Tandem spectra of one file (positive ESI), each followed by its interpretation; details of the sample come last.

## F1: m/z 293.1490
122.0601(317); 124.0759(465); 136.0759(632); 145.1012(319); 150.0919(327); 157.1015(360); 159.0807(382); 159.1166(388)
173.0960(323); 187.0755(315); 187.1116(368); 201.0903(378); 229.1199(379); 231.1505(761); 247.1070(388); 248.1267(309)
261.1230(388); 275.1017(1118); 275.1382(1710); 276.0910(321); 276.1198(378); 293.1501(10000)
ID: Fragments with one fitting formula: 159.1166 C12H15+, 150.0919 C9H12NO+, 136.0759 C8H10NO+, 124.0759 C7H10NO+, 122.0601 C7H8NO+. Observed at 3.2 min.

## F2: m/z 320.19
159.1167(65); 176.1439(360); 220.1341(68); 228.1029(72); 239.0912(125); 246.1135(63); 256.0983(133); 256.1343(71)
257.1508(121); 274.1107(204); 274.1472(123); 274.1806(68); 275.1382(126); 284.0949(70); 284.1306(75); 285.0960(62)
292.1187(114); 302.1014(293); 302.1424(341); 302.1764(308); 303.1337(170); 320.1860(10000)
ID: Fragments with one fitting formula: 159.1167 C12H15+. Observed at 3.2 min.

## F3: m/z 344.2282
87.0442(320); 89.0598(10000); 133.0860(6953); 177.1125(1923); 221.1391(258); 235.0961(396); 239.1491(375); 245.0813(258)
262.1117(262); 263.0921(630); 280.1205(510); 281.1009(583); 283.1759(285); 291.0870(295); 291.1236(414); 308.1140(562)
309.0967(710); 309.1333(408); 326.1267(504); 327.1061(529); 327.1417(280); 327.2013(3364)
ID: Fragments with one fitting formula: 133.0860 C6H13O3+, 89.0598 C4H9O2+. Observed at 3.2 min.

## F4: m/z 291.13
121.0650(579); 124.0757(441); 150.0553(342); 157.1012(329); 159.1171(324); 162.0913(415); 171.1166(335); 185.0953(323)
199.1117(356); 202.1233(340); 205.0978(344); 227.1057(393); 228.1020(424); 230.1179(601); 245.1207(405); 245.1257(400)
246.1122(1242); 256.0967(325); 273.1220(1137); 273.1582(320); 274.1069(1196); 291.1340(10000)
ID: Fragments with one fitting formula: 124.0757 C7H10NO+, 121.0650 C8H9O+. Observed at 3.2 min.

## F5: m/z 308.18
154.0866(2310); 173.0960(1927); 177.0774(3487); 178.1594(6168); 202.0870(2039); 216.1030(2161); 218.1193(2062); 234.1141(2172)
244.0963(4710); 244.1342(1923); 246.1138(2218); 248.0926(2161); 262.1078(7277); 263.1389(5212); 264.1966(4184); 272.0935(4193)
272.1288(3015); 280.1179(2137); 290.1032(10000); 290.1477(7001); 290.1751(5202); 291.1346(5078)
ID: Not annotated. Observed at 3.2 min.

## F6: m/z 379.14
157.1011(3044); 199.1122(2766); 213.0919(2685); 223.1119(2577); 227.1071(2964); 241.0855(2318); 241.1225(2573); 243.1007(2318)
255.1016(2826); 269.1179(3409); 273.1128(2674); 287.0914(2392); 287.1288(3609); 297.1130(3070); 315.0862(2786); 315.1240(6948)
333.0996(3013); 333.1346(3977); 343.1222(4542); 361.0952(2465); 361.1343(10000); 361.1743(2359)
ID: No confident match or formula. Observed at 3.2 min.

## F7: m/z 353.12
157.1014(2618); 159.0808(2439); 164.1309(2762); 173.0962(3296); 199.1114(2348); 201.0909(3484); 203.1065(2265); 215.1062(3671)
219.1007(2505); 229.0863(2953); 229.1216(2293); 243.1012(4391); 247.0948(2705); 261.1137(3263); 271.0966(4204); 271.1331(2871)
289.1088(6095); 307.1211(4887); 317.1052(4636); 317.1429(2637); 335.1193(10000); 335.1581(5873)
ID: Probably not a sample metabolite as such: calcium adduct ion, CaC15H25N2O3S+. Confidence 0.66. Observed at 3.3 min.

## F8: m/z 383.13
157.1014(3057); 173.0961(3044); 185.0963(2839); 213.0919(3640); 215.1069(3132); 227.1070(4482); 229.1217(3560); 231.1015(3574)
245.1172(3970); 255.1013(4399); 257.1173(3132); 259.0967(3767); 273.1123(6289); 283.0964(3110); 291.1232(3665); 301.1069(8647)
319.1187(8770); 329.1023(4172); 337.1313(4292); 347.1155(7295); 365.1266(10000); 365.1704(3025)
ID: Probably not a sample metabolite as such: calcium adduct ion, CaC18H28O4Cl+. Confidence 0.62. Observed at 3.3 min.

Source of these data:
Source given for the study: environmental samples
Mass spectrometer: Q Exactive
Study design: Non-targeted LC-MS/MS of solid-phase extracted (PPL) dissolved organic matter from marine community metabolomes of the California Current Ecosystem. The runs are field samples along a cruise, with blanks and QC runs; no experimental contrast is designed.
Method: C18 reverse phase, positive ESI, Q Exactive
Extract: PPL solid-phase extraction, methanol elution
Latitude and longitude as deposited: 34.85 N, 121.41 W
Material: seawater dissolved organic matter
Title: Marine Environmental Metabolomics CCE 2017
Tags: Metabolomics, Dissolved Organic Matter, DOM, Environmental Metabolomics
